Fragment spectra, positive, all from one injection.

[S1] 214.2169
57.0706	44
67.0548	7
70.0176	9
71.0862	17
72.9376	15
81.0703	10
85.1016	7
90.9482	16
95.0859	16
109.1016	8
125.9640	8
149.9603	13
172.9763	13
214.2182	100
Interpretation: The ion is C13H28NO+. A better scan would help confirm this. RT 348 s.
Assigned peaks: 214.2182 precursor; 109.1016 C8H13+; 95.0859 C7H11+; 85.1016 C6H13+; 81.0703 C6H9+; 71.0862 C5H11+; 67.0548 C5H7+; 57.0706 C4H9+

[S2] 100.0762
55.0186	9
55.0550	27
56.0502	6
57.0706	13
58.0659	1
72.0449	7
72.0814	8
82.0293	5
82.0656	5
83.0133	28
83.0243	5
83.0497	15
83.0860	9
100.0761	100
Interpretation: Ion C5H10NO+, likely [M+H]+ of C5H9NO; structure open. RT 246 s.
Assigned peaks: 100.0761 precursor; 83.0497 C5H7O+; 82.0656 C5H8N+; 72.0814 C4H10N+; 72.0449 C3H6NO+; 58.0659 C3H8N+; 57.0706 C4H9+; 56.0502 C3H6N+; 55.0550 C4H7+; 55.0186 C3H3O+

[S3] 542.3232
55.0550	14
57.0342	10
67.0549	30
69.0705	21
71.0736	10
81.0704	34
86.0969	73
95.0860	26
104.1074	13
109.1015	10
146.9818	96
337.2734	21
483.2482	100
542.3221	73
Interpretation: Likely the lipid LPC 18:2 (C26H50NO7P, [M+Na]+). RT 377 s.
Assigned peaks: 542.3221 precursor; 483.2482 C23H41NaO7P+; 146.9818 C2H5NaO4P+; 109.1015 C8H13+; 104.1074 C5H14NO+; 95.0860 C7H11+; 86.0969 C5H12N+; 81.0704 C6H9+; 69.0705 C5H9+; 67.0549 C5H7+; 57.0342 C3H5O+; 55.0550 C4H7+

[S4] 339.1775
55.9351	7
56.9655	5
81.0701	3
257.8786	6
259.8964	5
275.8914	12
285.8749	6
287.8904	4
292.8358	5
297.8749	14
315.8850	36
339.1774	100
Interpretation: The ion is C16H28NaO6+. Another ion of the same compound would help confirm this. RT 326 s.

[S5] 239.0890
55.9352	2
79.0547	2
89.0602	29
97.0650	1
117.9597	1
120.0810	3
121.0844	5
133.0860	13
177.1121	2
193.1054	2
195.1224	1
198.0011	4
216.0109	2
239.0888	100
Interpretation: [M+Na]+ of C10H16O5; best candidate, uncertain: Lactone G (AA-DEG), O=C1CCCCC(=O)OCCOCCO1. Another ion of the same compound would help confirm this. RT 205 s.
Assigned peaks: 239.0888 precursor; 133.0860 C6H13O3+; 89.0602 C4H9O2+; 79.0547 C6H7+

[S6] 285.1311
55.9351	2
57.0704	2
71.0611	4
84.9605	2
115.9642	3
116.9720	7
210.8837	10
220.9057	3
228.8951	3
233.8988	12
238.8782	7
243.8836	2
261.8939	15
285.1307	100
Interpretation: Low-mass fragments fit 71.0611 C3H7N2+, 57.0704 C4H9+. Formula: undetermined. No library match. RT 221 s.

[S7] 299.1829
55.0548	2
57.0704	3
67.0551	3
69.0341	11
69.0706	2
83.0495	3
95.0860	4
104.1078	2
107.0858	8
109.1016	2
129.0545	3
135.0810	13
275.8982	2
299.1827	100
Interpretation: Ion C14H28NaO5+, likely [M+Na]+ of C14H28O5; structure open. Another ion of the same compound would help confirm this. RT 374 s.
Assigned peaks: 299.1827 precursor; 135.0810 C9H11O+; 129.0545 C6H9O3+; 109.1016 C8H13+; 107.0858 C8H11+; 95.0860 C7H11+; 83.0495 C5H7O+; 69.0706 C5H9+; 69.0341 C4H5O+; 67.0551 C5H7+; 57.0704 C4H9+; 55.0548 C4H7+

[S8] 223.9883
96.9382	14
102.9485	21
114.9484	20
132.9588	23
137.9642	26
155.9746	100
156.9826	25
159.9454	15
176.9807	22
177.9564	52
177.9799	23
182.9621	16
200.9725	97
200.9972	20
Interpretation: Likely inorganic or metal-containing ion. RT 203 s.

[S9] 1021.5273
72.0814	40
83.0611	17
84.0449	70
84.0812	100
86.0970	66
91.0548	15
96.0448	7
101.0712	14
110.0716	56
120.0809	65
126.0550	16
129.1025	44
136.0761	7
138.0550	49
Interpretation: A weak lead: LPE 20:5, C25H42NO7P, [2M+Na]+. Another ion of the same compound would help confirm this. RT 324 s.
Assigned peaks: 138.0550 C7H8NO2+; 136.0761 C8H10NO+; 129.1025 C6H13N2O+; 126.0550 C6H8NO2+; 120.0809 C8H10N+; 101.0712 C4H9N2O+; 96.0448 C5H6NO+; 91.0548 C7H7+; 86.0970 C5H12N+; 84.0812 C5H10N+; 84.0449 C4H6NO+; 83.0611 C4H7N2+; 72.0814 C4H10N+

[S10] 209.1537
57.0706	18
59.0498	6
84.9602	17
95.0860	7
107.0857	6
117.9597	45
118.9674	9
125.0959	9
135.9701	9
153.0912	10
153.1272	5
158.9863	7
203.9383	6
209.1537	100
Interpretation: Ion formula probably C13H21O2+. A better scan would help confirm this. RT 359 s.

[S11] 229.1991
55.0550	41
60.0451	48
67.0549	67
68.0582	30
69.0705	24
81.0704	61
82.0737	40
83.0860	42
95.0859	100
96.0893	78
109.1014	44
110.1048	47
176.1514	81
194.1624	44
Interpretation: The ion is C13H26NO2+. What was isolated is the M+1 isotope of that ion. RT 319 s.

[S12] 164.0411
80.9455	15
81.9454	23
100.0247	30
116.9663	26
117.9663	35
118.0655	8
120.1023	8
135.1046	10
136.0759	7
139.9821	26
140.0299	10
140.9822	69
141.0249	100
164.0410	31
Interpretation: Neutral losses: CH2O2 + H2O to 100.0247. Low-mass fragments fit 118.0655 C8H8N+. Formula: undetermined. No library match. RT 184 s.

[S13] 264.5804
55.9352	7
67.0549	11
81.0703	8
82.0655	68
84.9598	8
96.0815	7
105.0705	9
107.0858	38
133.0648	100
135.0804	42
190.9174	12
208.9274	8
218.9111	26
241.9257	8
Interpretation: Formula: undetermined. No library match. RT 360 s.

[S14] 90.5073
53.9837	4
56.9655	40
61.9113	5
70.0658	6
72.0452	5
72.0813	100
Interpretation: Formula: undetermined. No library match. RT 251 s.

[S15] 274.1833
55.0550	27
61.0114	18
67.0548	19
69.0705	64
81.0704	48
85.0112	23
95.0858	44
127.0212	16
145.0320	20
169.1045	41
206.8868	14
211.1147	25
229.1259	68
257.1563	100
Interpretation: The ion is C14H28NO2S+. RT 289 s.
Assigned peaks: 229.1259 C12H21O2S+; 169.1045 C10H17S+; 145.0320 C6H9O2S+; 127.0212 C6H7OS+; 95.0858 C7H11+; 85.0112 C4H5S+; 81.0704 C6H9+; 69.0705 C5H9+; 67.0548 C5H7+; 61.0114 C2H5S+; 55.0550 C4H7+

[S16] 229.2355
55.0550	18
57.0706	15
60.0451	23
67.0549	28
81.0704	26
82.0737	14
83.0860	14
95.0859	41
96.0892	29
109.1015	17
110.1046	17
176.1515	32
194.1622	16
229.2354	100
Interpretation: Ion C14H30NO+, likely [M+H]+ of C14H29NO; structure open. What was isolated is the M+1 isotope of that ion. RT 323 s.

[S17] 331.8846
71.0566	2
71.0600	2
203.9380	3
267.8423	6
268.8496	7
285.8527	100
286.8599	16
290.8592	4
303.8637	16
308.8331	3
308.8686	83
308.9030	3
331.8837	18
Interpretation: Likely inorganic or metal-containing ion. RT 280 s.

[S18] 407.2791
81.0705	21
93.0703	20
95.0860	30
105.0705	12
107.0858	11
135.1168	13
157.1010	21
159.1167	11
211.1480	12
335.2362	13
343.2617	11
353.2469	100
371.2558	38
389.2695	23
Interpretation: Ion C24H39O5+, likely [M+H]+ of C24H38O5; structure open. Likely class: Steroids and steroid derivatives. RT 331 s.
Assigned peaks: 389.2695 C24H37O4+; 353.2469 C24H33O2+; 211.1480 C16H19+; 159.1167 C12H15+; 157.1010 C12H13+; 135.1168 C10H15+; 107.0858 C8H11+; 105.0705 C8H9+; 95.0860 C7H11+; 93.0703 C7H9+; 81.0705 C6H9+
Possible structures for C24H38O5 [M+H]+ (probability): CC(CCC(=O)O)C1CCC2C3C(=O)C(O)C4CC(O)CCC4(C)C3CCC12C 0.05; 3alpha,12beta-Dihydroxy-11-oxo-5beta-cholan-24-oic Acid, CC(CCC(=O)O)C1CCC2C3CCC4CC(O)CCC4(C)C3C(=O)C(O)C12C 0.04; CC(CCC(=O)O)C1CCC2C3C(=O)CC4CC(O)CCC4(C)C3C(O)CC12C 0.03; CC12CCC(O)CC1C(=O)CC1C2CCC2(C)C(C(CO)CCC(=O)O)CCC12 (in silico) 0.03; other 0.85

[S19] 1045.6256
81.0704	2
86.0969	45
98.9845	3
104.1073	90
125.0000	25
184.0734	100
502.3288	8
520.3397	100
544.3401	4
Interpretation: Low-mass fragments fit 104.1073 C5H14NO+, 86.0969 C5H12N+. Formula: undetermined. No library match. RT 384 s.

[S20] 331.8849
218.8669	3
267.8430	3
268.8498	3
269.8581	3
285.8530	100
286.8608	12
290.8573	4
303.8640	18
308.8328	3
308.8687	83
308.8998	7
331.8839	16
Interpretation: Likely inorganic or metal-containing ion. RT 346 s.

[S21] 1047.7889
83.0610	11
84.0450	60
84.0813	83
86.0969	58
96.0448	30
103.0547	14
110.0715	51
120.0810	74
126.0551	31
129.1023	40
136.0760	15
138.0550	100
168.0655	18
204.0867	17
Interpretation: Low-mass fragments fit 136.0760 C8H10NO+, 120.0810 C8H10N+, 110.0715 C5H8N3+, 103.0547 C8H7+, 96.0448 C5H6NO+, 86.0969 C5H12N+, 84.0813 C5H10N+, 84.0450 C4H6NO+, 83.0610 C4H7N2+. Formula: undetermined. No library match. RT 311 s.

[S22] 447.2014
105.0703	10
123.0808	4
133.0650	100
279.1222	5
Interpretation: Ion C24H31O8+, likely [M+H]+ of C24H30O8; structure open. RT 339 s.
Assigned peaks: 279.1222 C15H19O5+; 133.0650 C9H9O+; 123.0808 C8H11O+; 105.0703 C8H9+

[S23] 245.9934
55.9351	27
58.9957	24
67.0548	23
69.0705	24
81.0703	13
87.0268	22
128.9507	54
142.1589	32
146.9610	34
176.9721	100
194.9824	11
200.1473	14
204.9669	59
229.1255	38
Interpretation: Likely iron adduct ion: FeC6H10N2O5+. RT 288 s.

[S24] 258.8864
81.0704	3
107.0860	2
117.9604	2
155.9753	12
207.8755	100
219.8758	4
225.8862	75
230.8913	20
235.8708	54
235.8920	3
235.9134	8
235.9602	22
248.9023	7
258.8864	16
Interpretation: Likely iron adduct ion: Fe2C4H5NO5+. RT 266 s.

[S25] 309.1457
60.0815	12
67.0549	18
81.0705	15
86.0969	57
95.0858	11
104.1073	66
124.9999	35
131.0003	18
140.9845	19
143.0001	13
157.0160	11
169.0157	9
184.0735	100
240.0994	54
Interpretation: Low-mass fragments fit 104.1073 C5H14NO+, 95.0858 C7H11+, 86.0969 C5H12N+, 81.0705 C6H9+, 67.0549 C5H7+, 60.0815 C3H10N+. Formula: undetermined. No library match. RT 384 s.

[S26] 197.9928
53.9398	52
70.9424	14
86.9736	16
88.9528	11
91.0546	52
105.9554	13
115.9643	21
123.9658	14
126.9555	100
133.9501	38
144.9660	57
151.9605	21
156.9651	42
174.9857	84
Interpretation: Likely inorganic or metal-containing ion. RT 235 s.

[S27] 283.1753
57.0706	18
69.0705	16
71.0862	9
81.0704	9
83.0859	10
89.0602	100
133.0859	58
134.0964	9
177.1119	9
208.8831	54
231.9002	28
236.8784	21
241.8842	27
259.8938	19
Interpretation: [M+H]+ of C12H26O7; probably Hexaethylene glycol, OCCOCCOCCOCCOCCOCCO or a near isomer. RT 212 s.
Assigned peaks: 177.1119 C8H17O4+; 133.0859 C6H13O3+; 89.0602 C4H9O2+; 83.0859 C6H11+; 81.0704 C6H9+; 71.0862 C5H11+; 69.0705 C5H9+; 57.0706 C4H9+
Possible structures for C12H26O7 [M+H]+ (probability): Hexaethylene glycol, OCCOCCOCCOCCOCCOCCO 0.40; other 0.60

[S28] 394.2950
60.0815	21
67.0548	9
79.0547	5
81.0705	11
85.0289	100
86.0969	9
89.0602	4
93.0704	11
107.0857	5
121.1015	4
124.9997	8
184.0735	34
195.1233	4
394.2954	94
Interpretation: Low-mass fragments fit 107.0857 C8H11+, 93.0704 C7H9+, 86.0969 C5H12N+, 85.0289 C4H5O2+, 81.0705 C6H9+, 79.0547 C6H7+, 67.0548 C5H7+, 60.0815 C3H10N+. Formula: undetermined. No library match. RT 351 s.

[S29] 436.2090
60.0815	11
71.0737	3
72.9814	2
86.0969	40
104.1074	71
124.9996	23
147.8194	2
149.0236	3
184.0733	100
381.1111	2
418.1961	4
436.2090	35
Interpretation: Ion formula probably C19H35NO8P+. RT 211 s.
Assigned peaks: 436.2090 precursor; 184.0733 C5H15NO4P+; 124.9996 C2H6O4P+; 104.1074 C5H14NO+; 86.0969 C5H12N+; 60.0815 C3H10N+

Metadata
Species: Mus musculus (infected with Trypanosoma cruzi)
MS platform: Q Exactive
This injection: treatment: carnitine; latitude and longitude as deposited: 35.19 N, 97.44 W; method: polar C18, positive mode, Q Exactive; health: acute Chagas disease; extract: methanol (100%); material: blood plasma
Dataset: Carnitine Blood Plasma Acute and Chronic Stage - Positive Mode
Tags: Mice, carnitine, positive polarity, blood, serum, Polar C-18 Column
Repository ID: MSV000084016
